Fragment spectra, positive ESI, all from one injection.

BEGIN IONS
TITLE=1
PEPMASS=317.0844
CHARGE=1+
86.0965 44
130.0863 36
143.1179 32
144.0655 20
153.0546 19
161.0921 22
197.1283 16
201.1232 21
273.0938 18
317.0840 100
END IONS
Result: Mass differences fit CO2 to 273.0938. Low-mass fragments fit 161.0921 C6H13N2O3+, 144.0655 C6H10NO3+, 86.0965 C5H12N+. Often a marker: 86.0965 (leucine or isoleucine immonium); isomers are possible. Formula: undetermined. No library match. tR 34 s.

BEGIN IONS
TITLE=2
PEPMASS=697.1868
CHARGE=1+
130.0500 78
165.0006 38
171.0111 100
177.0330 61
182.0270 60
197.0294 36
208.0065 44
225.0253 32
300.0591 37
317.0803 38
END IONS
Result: Low-mass fragments fit 130.0500 C5H8NO3+. Formula: undetermined. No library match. tR 35 s.

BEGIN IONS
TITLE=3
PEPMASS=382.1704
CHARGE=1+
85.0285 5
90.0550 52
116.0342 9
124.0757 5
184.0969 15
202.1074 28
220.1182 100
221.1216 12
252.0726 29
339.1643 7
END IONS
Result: [M+H]+ of C15H27NO10; a weak lead is CC(C)(COC1OC(CO)C(O)C(O)C1O)C(O)C(=O)NCCC(=O)O or something close to it. Likely class: Fatty Acyls. (p = 0.55). tR 37 s.
Structure candidates for C15H27NO10 [M+H]+, most likely first: CC(C)(COC1OC(CO)C(O)C(O)C1O)C(O)C(=O)NCCC(=O)O, p=0.23 | none of these, p=0.77
Peak assignments: 339.1643 C14H27O9+ loss of HNCO | 252.0726 C8H14NO8+ | 220.1182 C9H18NO5+ | 202.1074 C9H16NO4+ | 184.0969 C9H14NO3+ | 124.0757 C7H10NO+ | 116.0342 C4H6NO3+ | 90.0550 C3H8NO2+ | 85.0285 C4H5O2+

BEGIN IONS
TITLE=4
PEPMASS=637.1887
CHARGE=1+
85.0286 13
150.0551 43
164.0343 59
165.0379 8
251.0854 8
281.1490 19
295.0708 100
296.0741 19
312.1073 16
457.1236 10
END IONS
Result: Mass differences fit C6H12O6 to 457.1236. Low-mass fragments fit 85.0286 C4H5O2+. Formula: undetermined. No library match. tR 40 s.

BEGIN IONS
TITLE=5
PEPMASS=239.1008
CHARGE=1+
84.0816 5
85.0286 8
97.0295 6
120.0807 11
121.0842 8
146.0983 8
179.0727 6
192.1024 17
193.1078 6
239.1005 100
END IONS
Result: Best ion formula, uncertain: C9H16N2NaO4+. Another ion of the same compound would help confirm this. tR 41 s.

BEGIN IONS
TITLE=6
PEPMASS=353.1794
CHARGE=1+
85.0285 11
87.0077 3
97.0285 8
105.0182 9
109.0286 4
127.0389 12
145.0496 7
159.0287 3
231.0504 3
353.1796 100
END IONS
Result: Likely formula C14H26N4O5 ([M+Na]+, ion C14H26N4NaO5+). Another ion of the same compound would help confirm this. (p = 0.86). tR 45 s.
Peak assignments: 353.1796 C14H26N4NaO5+ (precursor) | 145.0496 C6H9O4+ | 127.0389 C6H7O3+ | 109.0286 C6H5O2+ | 105.0182 C3H5O4+ | 97.0285 C5H5O2+ | 87.0077 C3H3O3+ | 85.0285 C4H5O2+

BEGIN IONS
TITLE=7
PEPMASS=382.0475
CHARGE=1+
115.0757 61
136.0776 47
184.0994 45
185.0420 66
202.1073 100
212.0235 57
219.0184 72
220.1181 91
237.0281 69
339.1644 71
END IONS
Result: Low-mass fragments fit 115.0757 C6H11O2+. Formula: undetermined. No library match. tR 49 s.

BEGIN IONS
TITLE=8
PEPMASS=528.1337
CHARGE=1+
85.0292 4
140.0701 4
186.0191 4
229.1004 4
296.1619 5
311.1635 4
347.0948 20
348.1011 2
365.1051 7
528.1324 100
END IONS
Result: [M+Na]+ of C20H27NO14; probably DIBOA + O-Hex-Hex, O=C1C(OC2OC(CO)C(OC3OC(CO)C(O)C(O)C3O)C(O)C2O)Oc2ccccc2N1O or a near isomer. Likely class: Benzoxazines. Another ion of the same compound would help confirm this. (p = 0.77). tR 50 s.
Peak assignments: 528.1324 C20H27NNaO14+ (precursor) | 365.1051 C12H22NaO11+ | 347.0948 C12H20NaO10+ | 229.1004 C18H13+ | 140.0701 C7H10NO2+ | 85.0292 C4H5O2+

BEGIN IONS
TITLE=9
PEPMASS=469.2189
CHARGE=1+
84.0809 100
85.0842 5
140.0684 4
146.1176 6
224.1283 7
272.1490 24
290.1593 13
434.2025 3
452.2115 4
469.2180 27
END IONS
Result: Low-mass fragments fit 84.0809 C5H10N+. Often a marker: 84.0809 (lysine or pipecolate immonium); isomers are possible. Formula candidates: C22H33N2O9+ (86% of fragment height). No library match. tR 52 s.

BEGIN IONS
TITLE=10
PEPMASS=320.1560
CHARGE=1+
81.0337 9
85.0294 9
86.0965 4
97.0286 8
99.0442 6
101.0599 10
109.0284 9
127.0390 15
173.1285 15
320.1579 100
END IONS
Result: Low-mass fragments fit 86.0965 C5H12N+, 85.0294 C4H5O2+, 81.0337 C5H5O+. Often a marker: 86.0965 (leucine or isoleucine immonium); isomers are possible. Formula: undetermined. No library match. tR 53 s.

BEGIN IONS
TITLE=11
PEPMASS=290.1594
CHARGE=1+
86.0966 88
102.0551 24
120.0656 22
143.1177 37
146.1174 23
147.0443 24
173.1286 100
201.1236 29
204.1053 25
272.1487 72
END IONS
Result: Mass differences fit H2O to 272.1487. Low-mass fragments fit 120.0656 C4H10NO3+, 102.0551 C4H8NO2+, 86.0966 C5H12N+. Often a marker: 86.0966 (leucine or isoleucine immonium); isomers are possible. Formula: undetermined. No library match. tR 56 s.

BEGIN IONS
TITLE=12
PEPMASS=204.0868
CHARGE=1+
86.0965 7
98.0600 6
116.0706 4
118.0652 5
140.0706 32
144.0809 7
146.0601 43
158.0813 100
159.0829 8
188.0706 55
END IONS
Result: [M+H]+ of C8H13NO5; best candidate, uncertain: 2-[(2-carboxyacetyl)amino]-3-methylbutanoic acid, CC(C)C(NC(=O)CC(=O)O)C(=O)O. Likely class: Carboxylic acids and derivatives. (p = 0.59). tR 57 s.
Structure candidates for C8H13NO5 [M+H]+, most likely first: 2-[(2-carboxyacetyl)amino]-3-methylbutanoic acid, CC(C)C(NC(=O)CC(=O)O)C(=O)O, p=0.59 | none of these, p=0.41
Peak assignments: 158.0813 C7H12NO3+ loss of CH2O2 | 140.0706 C7H10NO2+ loss of CH2O2 + H2O | 98.0600 C5H8NO+ | 86.0965 C5H12N+

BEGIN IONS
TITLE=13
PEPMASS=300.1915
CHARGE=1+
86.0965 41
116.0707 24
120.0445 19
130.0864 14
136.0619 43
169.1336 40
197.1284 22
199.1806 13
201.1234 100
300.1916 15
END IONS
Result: Likely formula C14H25N3O4 ([M+H]+, ion C14H26N3O4+). A better scan would help confirm this. (p = 0.81). tR 60 s.
Structure candidates for C14H25N3O4 [M+H]+, most likely first: Ile-Pro-Ala, CCC(C)C(N)C(=O)N1CCCC1C(=O)NC(C)C(=O)O, p=0.14 | Leu-Pro-Ala, CC(C)CC(N)C(=O)N1CCCC1C(=O)NC(C)C(=O)O, p=0.03 | none of these, p=0.83
Peak assignments: 300.1916 C14H26N3O4+ (precursor) | 201.1234 C9H17N2O3+ loss of C5H9NO | 199.1806 C11H23N2O+ | 197.1284 C10H17N2O2+ | 169.1336 C9H17N2O+ | 130.0864 C6H12NO2+ | 120.0445 C7H6NO+ | 116.0707 C5H10NO2+ | 86.0965 C5H12N+

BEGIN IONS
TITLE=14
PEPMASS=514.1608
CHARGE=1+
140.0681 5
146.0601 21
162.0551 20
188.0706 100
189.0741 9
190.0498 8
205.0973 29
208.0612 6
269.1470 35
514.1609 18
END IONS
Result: Best ion formula, uncertain: C21H30NaO13+. The selected precursor is its M+1 isotope peak. tR 61 s.

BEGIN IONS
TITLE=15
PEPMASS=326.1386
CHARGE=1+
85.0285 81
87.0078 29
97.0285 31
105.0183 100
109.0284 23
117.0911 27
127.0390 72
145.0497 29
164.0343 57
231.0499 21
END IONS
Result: Formula candidates: C19H20NO4+ (74% of fragment height). The first would be C19H19NO4 as [M+H]+. If C19H20NO4+: main product ions: 164.0343 C8H6NO3+, 145.0497 C6H9O4+, 127.0390 C6H7O3+, 117.0911 C6H13O2+, 109.0284 C6H5O2+, 105.0183 C3H5O4+, 97.0285 C5H5O2+, 87.0078 C3H3O3+, 85.0285 C4H5O2+. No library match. tR 62 s.

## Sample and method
Species: Zea mays
Mass spectrometer: Q-Exactive
Preparation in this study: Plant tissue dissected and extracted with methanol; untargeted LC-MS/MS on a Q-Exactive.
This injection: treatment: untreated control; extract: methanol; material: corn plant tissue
Dataset: Corn-Bacillus Interaction V
MassIVE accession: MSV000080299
